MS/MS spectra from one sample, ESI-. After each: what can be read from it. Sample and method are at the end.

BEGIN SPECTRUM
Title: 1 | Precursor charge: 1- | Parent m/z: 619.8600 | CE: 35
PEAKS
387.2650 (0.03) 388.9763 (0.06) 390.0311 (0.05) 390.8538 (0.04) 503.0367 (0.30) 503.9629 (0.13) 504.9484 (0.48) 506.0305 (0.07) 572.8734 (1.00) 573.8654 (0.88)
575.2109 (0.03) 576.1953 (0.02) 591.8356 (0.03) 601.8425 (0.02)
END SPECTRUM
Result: Reads as inorganic or metal-containing ion. tR 605 s.

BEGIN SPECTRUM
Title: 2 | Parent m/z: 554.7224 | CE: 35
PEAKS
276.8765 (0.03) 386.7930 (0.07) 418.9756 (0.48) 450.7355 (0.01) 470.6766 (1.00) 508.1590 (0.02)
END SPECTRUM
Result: Reads as inorganic or metal-containing ion. tR 649 s.

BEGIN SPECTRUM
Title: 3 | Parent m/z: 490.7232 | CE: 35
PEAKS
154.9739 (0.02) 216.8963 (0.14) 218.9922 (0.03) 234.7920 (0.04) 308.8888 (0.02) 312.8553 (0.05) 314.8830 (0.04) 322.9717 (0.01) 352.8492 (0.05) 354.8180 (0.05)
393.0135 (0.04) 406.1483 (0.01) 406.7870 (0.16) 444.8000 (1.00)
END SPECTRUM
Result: Reads as inorganic or metal-containing ion. tR 652 s.

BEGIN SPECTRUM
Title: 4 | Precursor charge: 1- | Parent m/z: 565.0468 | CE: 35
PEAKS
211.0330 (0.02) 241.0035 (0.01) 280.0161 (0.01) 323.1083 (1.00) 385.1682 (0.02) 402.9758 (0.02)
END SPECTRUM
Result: Best ion formula, uncertain: C15H23N2O17P2-. A better scan would help confirm this. tR 671 s.
Fragment ions: 323.1083 = C11H19N2O9-
Structure candidates for C15H24N2O17P2 [M-H]-, most likely first: Uridine diphosphate glucose, O=c1nc(O)ccn1C1OC(COP(=O)(O)OP(=O)(O)OC2OC(CO)C(O)C(O)C2O)C(O)C1O 34%; O=c1ccn(C2OC(COP(=O)(O)OP(=O)(O)OC3OC(C(O)CO)C(O)C3O)C(O)C2O)c(=O)[nH]1 3%; none of these 63%

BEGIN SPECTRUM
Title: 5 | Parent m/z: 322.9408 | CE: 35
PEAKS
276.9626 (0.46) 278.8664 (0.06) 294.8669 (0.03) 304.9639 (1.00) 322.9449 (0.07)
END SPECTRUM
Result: Reads as inorganic or metal-containing ion. tR 623 s.

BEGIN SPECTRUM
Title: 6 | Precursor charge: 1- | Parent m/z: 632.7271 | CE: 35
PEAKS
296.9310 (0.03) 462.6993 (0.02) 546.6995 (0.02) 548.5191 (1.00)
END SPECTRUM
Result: Reads as inorganic or metal-containing ion. tR 640 s.

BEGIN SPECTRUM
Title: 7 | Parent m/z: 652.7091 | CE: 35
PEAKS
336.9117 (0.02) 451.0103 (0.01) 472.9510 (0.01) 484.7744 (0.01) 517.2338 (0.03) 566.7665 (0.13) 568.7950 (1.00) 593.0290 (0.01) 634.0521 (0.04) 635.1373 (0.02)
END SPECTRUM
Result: Reads as inorganic or metal-containing ion. tR 677 s.

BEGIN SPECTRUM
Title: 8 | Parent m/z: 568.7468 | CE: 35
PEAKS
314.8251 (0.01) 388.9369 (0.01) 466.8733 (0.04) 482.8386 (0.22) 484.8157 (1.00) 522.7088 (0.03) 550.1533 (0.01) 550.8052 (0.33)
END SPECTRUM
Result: Reads as inorganic or metal-containing ion. tR 680 s.

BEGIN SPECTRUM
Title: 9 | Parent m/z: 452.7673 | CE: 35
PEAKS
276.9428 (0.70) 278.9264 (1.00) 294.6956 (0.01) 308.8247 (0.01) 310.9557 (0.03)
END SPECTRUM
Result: Reads as inorganic or metal-containing ion. tR 657 s.

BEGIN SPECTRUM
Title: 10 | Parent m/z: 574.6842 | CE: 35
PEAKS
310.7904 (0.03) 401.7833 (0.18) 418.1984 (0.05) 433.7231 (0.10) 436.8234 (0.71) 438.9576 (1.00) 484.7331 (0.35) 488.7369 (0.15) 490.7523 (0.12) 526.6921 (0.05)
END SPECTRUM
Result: Reads as inorganic or metal-containing ion. tR 656 s.

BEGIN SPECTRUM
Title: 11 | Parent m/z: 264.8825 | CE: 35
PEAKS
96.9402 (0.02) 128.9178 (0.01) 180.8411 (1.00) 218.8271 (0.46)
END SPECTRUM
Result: Reads as inorganic or metal-containing ion. tR 649 s.

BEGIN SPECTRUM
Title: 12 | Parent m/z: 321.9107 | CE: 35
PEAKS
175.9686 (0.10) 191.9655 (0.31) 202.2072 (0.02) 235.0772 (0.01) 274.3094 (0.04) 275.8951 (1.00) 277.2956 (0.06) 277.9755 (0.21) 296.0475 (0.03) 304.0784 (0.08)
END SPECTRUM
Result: Reads as inorganic or metal-containing ion. tR 623 s.

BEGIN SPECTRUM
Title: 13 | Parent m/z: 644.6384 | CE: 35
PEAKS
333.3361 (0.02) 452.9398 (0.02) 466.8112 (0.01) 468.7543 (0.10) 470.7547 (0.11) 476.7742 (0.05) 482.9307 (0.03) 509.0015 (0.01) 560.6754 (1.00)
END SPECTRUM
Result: Reads as inorganic or metal-containing ion. tR 661 s.

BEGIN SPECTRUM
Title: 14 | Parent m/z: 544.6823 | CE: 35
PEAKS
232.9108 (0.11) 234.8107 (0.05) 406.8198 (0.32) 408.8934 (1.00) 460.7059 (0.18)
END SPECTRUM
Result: Reads as inorganic or metal-containing ion. tR 658 s.

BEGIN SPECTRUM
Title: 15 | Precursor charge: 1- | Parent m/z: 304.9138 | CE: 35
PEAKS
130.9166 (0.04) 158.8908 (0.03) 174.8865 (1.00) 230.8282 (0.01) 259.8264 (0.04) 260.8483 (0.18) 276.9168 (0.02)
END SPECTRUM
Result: Reads as inorganic or metal-containing ion. tR 608 s.

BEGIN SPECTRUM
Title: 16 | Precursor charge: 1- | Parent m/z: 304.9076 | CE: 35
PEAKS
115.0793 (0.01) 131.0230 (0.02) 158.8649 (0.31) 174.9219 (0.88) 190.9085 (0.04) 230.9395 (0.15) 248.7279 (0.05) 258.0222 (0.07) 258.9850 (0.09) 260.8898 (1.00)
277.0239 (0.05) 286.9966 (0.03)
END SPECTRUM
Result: Reads as inorganic or metal-containing ion. tR 628 s.

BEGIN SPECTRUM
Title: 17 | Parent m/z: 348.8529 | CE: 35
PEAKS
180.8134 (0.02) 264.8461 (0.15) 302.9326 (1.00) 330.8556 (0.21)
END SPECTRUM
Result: Reads as inorganic or metal-containing ion. tR 682 s.

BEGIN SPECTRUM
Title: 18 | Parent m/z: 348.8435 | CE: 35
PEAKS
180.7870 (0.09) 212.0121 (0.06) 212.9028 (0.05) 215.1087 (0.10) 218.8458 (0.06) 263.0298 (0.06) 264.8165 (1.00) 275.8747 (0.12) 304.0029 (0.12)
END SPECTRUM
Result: Reads as inorganic or metal-containing ion. tR 662 s.

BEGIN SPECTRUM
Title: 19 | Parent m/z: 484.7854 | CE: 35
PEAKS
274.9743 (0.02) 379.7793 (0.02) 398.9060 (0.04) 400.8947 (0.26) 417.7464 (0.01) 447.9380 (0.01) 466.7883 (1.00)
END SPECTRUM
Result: Reads as inorganic or metal-containing ion. tR 681 s.

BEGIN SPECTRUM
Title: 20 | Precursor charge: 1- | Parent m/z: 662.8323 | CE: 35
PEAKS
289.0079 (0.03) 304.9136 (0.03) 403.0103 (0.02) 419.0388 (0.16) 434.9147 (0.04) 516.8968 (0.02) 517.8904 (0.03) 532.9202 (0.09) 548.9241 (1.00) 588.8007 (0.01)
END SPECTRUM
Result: Reads as inorganic or metal-containing ion. tR 608 s.

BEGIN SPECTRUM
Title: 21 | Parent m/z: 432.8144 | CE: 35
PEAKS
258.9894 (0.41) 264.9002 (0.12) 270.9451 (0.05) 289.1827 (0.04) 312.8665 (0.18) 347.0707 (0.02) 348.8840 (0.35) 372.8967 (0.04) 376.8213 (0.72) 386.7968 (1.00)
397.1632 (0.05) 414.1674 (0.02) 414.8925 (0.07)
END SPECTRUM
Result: Reads as inorganic or metal-containing ion. tR 678 s.

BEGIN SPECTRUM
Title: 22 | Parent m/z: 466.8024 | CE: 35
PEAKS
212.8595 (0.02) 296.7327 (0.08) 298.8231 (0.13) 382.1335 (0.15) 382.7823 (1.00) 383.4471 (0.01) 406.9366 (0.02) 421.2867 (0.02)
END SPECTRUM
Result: Reads as inorganic or metal-containing ion. tR 669 s.

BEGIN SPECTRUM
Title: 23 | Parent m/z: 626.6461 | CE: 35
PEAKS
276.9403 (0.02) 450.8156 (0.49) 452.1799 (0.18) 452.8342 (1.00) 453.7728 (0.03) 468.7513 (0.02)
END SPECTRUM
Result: Reads as inorganic or metal-containing ion. tR 655 s.

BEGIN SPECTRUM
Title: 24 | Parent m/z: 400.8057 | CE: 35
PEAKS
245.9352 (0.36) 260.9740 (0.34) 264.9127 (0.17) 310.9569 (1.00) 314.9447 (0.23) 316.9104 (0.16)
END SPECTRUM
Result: Reads as inorganic or metal-containing ion. tR 650 s.

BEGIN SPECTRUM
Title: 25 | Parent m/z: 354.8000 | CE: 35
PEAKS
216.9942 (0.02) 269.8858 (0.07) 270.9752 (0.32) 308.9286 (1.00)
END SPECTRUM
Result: Reads as inorganic or metal-containing ion. tR 660 s.

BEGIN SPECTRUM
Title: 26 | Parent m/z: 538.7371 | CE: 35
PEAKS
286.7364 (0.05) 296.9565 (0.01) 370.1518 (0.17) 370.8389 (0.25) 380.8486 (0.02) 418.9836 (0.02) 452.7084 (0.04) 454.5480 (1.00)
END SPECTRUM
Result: Reads as inorganic or metal-containing ion. tR 690 s.

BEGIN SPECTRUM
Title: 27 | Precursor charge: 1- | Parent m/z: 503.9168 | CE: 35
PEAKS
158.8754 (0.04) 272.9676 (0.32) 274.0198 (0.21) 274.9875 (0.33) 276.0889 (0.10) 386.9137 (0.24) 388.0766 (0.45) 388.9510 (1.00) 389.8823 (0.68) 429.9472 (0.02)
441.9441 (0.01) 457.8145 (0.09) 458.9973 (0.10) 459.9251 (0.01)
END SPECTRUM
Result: Reads as inorganic or metal-containing ion. tR 613 s.

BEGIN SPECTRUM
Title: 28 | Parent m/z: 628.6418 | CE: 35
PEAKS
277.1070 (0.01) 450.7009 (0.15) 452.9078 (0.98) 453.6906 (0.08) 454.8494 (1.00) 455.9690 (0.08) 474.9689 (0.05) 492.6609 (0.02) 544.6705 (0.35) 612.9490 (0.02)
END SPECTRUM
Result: Reads as inorganic or metal-containing ion. tR 659 s.

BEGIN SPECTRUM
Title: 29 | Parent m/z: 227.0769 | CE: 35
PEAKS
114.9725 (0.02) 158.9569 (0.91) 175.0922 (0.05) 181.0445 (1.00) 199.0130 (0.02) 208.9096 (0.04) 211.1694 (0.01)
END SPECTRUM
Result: Best ion formula, uncertain: C7H15O8-. This ion alone may not settle the call. Some main peaks are unassigned, so the spectrum may be mixed. tR 631 s.

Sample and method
Listed for the study as a whole: Petroselinum crispum, blank sample
MS platform: LTQ-FT (Thermo Fisher Scientific)
Sample: cultivar: Paramount; treatment: cultivation shelf grown; organism: Petroselinum crispum; tissue: shoot
Title: LC-MS analysis of parsley
